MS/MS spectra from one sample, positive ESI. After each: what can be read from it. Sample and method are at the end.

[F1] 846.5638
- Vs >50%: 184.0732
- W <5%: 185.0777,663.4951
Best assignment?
A weak lead: PC 40:7;O2, C48H82NO10P, [M+H-H2O]+. Retention 341 s. Energy setting: 30.
Assigned peaks: m/z 184.0732 C5H15NO4P+; m/z 663.4951 C36H72O8P+

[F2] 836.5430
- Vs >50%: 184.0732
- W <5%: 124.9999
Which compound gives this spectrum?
Tentatively CCCc1oc(CCCCCCCCC(=O)OCC(COP(=O)([O-])OCC[N+](C)(C)C)OC(=O)CCCC=CCC=CCC=CCC=CCCCCCO)c(C)c1C or a related isomer (C46H78NO10P, [M+H]+). Class: Glycerophospholipids. Retention 339 s. Energy setting: 30.
Assigned peaks: m/z 184.0732 C5H15NO4P+

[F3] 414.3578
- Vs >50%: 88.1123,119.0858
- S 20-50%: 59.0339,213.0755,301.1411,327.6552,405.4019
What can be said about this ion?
Tentative composition C24H48NO4+. The spectrum may be mixed. Retention 340 s. Energy setting: 30.

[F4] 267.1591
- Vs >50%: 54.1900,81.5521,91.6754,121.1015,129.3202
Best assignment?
The ion is C15H23O4+. A better scan would help confirm this. Some main peaks are unassigned, so the spectrum may be mixed. The spectrum may be mixed. Retention 339 s. Energy setting: 30.

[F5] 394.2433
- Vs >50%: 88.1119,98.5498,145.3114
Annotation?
Tentative composition C18H36NO8+. Another ion of the same compound would help confirm this. The spectrum may be mixed. Retention 341 s. Energy setting: 30.

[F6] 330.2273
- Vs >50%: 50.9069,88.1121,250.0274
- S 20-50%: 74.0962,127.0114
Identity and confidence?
Tentative composition C17H32NO5+. The spectrum may be mixed. Retention 338 s. Energy setting: 30.

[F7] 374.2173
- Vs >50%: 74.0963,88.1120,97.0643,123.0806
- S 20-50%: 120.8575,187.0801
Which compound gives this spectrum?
Tentative composition C18H32NO7+. A better scan would help confirm this. The spectrum may be mixed. Retention 342 s. Energy setting: 30.
Assigned peaks: m/z 74.0963 C4H12N+; m/z 88.1120 C5H14N+; m/z 97.0643 C6H9O+; m/z 123.0806 C8H11O+

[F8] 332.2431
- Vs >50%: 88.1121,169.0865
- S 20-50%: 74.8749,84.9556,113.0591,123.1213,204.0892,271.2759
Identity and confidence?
Tentative composition C17H34NO5+. A better scan would help confirm this. The spectrum may be mixed. Retention 343 s. Energy setting: 30.
Assigned peaks: m/z 88.1121 C5H14N+; m/z 113.0591 C6H9O2+; m/z 169.0865 C9H13O3+

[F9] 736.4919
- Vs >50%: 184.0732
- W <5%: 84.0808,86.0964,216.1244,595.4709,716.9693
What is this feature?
Tentative composition C41H71NO8P+. Class: Glycerophospholipids. Retention 340 s. Energy setting: 30.
Assigned peaks: m/z 86.0964 C5H12N+; m/z 184.0732 C5H15NO4P+

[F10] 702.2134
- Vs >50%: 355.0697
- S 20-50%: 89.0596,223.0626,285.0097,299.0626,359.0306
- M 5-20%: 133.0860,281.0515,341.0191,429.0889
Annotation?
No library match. No confident formula. Fragments with one fitting formula: 133.0860 C6H13O3+, 89.0596 C4H9O2+. Possible markers: 89.0596 (polyethylene glycol unit). Retention 338 s. Energy setting: 30.

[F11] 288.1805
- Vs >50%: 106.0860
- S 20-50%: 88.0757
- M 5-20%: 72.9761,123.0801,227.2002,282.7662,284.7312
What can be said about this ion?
The ion is C14H26NO5+. A better scan would help confirm this. The spectrum may be mixed. Retention 341 s. Energy setting: 30.
Assigned peaks: m/z 88.0757 C4H10NO+; m/z 106.0860 C4H12NO2+; m/z 123.0801 C8H11O+

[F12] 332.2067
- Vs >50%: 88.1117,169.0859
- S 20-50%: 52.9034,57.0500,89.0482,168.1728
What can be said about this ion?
Tentative composition C16H30NO6+. A better scan would help confirm this. The spectrum may be mixed. Retention 341 s. Energy setting: 30.
Assigned peaks: m/z 88.1117 C5H14N+; m/z 169.0859 C9H13O3+

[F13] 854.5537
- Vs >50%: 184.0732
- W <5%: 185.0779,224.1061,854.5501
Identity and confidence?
Tentative composition C46H81NO11P+. Retention 338 s. Energy setting: 30.
Assigned peaks: m/z 184.0732 C5H15NO4P+; m/z 854.5501 precursor

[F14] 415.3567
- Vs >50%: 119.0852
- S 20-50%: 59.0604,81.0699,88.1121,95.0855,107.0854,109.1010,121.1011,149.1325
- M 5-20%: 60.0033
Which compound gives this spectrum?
Tentative composition C28H47O2+. A better scan would help confirm this. Retention 343 s. Energy setting: 30.
Possible structures for C28H46O2 [M+H]+ (probability): Cholesterol Formate, CC(C)CCCC(C)C1CCC2C3CC=C4CC(OC=O)CCC4(C)C3CCC12C (29%); 24-methylene-cholest-5-en-3beta,19-diol, C=C(CCC(C)C1CCC2C3CC=C4CC(O)CCC4(CO)C3CCC12C)C(C)C (5%); CC(=CCC1=CC(=O)C(C)=C(C)C1=O)CCCC(C)CCCC(C)CCCC(C)C (4%); CC(CCC1(C(C)C)CO1)C1CCC2C3CC=C4CC(O)CCC4(C)C3CCC12C (3%); other (59%)
Assigned peaks: m/z 81.0699 C6H9+; m/z 95.0855 C7H11+; m/z 107.0854 C8H11+; m/z 109.1010 C8H13+; m/z 119.0852 C9H11+; m/z 121.1011 C9H13+; m/z 149.1325 C11H17+

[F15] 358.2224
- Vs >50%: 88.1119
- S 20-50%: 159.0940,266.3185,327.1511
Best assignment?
Tentative composition C18H32NO6+. A better scan would help confirm this. The spectrum may be mixed. Retention 340 s. Energy setting: 30.
Assigned peaks: m/z 88.1119 C5H14N+

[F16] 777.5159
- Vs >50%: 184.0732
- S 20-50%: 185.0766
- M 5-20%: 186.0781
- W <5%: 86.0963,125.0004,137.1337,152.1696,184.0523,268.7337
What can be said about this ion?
Tentative composition C43H74N2O8P+. Another ion of the same compound would help confirm this. Retention 343 s. Energy setting: 30.
Assigned peaks: m/z 86.0963 C5H12N+; m/z 125.0004 C2H6O4P+; m/z 184.0732 C5H15NO4P+

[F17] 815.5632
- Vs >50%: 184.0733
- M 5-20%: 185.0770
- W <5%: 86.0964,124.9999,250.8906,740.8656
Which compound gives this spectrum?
Ion C44H81NO10P+, likely [M+H-H2O]+ of C44H82NO11P; structure open. The selected precursor is its M+1 isotope peak. Retention 341 s. Energy setting: 30.

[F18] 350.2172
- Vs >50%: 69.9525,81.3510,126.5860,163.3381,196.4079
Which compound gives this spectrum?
Tentative composition C16H32NO7+. Another ion of the same compound would help confirm this. Some main peaks are unassigned, so the spectrum may be mixed. Retention 342 s. Energy setting: 30.

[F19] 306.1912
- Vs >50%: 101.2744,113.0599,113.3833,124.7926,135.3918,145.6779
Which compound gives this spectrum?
Tentative composition C14H28NO6+. A better scan would help confirm this. Some main peaks are unassigned, so the spectrum may be mixed. Retention 339 s. Energy setting: 30.

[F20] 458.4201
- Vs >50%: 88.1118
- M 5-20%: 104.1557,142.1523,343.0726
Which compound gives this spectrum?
Tentative composition C27H56NO4+. The spectrum may be mixed. Retention 338 s. Energy setting: 30.
Assigned peaks: m/z 88.1118 C5H14N+

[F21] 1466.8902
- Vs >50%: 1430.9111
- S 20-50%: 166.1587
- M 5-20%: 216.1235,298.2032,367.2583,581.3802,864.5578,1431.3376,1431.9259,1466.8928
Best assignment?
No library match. No confident formula. Losses from the precursor: HCl to 1430.9111. Fragments with one fitting formula: 166.1587 C11H20N+. Retention 342 s. Energy setting: 30.

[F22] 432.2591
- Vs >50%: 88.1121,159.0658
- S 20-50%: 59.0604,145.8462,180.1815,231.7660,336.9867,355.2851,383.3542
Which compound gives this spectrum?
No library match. No confident formula. Fragments with one fitting formula: 159.0658 C8H7N4+, 88.1121 C5H14N+, 59.0604 C2H7N2+. The spectrum may be mixed. Retention 342 s. Energy setting: 30.

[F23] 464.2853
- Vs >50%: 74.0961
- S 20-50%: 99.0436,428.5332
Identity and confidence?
Tentative composition C22H42NO9+. Another ion of the same compound would help confirm this. Retention 342 s. Energy setting: 30.
Assigned peaks: m/z 74.0961 C4H12N+; m/z 99.0436 C5H7O2+

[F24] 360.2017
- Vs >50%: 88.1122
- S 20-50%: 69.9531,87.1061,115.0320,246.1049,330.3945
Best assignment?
Tentative composition C17H30NO7+. A better scan would help confirm this. Some main peaks are unassigned, so the spectrum may be mixed. The spectrum may be mixed. Retention 344 s. Energy setting: 30.

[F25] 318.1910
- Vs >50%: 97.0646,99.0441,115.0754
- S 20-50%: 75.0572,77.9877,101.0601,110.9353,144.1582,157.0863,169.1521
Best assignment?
Tentative composition C15H28NO6+. Retention 339 s. Energy setting: 30.
Assigned peaks: m/z 97.0646 C6H9O+; m/z 99.0441 C5H7O2+; m/z 101.0601 C5H9O2+; m/z 115.0754 C6H11O2+; m/z 157.0863 C8H13O3+

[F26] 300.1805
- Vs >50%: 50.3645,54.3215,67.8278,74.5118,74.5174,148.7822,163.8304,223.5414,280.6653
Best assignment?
Tentative composition C15H26NO5+. Another ion of the same compound would help confirm this. Some main peaks are unassigned, so the spectrum may be mixed. Retention 341 s. Energy setting: 30.

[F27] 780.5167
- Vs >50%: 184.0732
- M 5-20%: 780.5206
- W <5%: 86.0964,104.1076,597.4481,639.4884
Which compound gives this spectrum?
Tentative composition C41H76NNaO9P+. Another ion of the same compound would help confirm this. Retention 343 s. Energy setting: 30.

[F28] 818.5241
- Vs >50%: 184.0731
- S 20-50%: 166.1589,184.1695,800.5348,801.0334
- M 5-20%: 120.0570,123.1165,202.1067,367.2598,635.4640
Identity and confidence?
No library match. No confident formula. Fragments with one fitting formula: 166.1589 C11H20N+, 123.1165 C9H15+. Retention 338 s. Energy setting: 30.

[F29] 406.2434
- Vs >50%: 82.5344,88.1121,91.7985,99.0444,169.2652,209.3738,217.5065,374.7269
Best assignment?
Tentative composition C19H36NO8+. A better scan would help confirm this. Some main peaks are unassigned, so the spectrum may be mixed. Retention 340 s. Energy setting: 30.

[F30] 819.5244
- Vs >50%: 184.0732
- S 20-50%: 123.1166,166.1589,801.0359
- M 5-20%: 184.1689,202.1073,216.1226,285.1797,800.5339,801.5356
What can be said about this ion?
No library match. No confident formula. Fragments with one fitting formula: 166.1589 C11H20N+, 123.1166 C9H15+. The spectrum may be mixed. Retention 339 s. Energy setting: 30.

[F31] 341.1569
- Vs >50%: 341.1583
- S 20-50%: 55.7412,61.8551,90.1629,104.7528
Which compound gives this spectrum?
Tentative composition C15H26NaO7+. Another ion of the same compound would help confirm this. Some main peaks are unassigned, so the spectrum may be mixed. The spectrum may be mixed. Retention 342 s. Energy setting: 30.

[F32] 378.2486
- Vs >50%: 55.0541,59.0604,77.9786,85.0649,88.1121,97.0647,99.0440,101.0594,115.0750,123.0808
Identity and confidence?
Tentative composition C18H36NO7+. The spectrum may be mixed. Retention 339 s. Energy setting: 30.
Assigned peaks: m/z 55.0541 C4H7+; m/z 85.0649 C5H9O+; m/z 88.1121 C5H14N+; m/z 97.0647 C6H9O+; m/z 99.0440 C5H7O2+; m/z 101.0594 C5H9O2+; m/z 115.0750 C6H11O2+; m/z 123.0808 C8H11O+

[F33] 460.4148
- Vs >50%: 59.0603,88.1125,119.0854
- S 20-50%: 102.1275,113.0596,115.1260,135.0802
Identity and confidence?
The ion is C30H54NO2+. A better scan would help confirm this. The spectrum may be mixed. Retention 344 s. Energy setting: 30.
Assigned peaks: m/z 88.1125 C5H14N+; m/z 102.1275 C6H16N+; m/z 113.0596 C6H9O2+; m/z 119.0854 C9H11+; m/z 135.0802 C9H11O+

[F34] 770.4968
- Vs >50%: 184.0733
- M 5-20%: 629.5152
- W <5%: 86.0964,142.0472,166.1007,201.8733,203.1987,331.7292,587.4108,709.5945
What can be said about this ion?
Probably PS 35:4, C41H72NO10P, as [M+H]+. Retention 342 s. Energy setting: 30.
Assigned peaks: m/z 184.0733 C5H15NO4P+

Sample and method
Organism or sample type: Caenorhabditis elegans
MS platform: Thermo Orbitrap ID-X Tribrid
Genotype: wild type
Material: whole worms (day 1 adults)
Time: day 1 adult
Medium: NGM plates with OP50, 51 mM NaCl
Method: positive mode lipidomics, C18
Run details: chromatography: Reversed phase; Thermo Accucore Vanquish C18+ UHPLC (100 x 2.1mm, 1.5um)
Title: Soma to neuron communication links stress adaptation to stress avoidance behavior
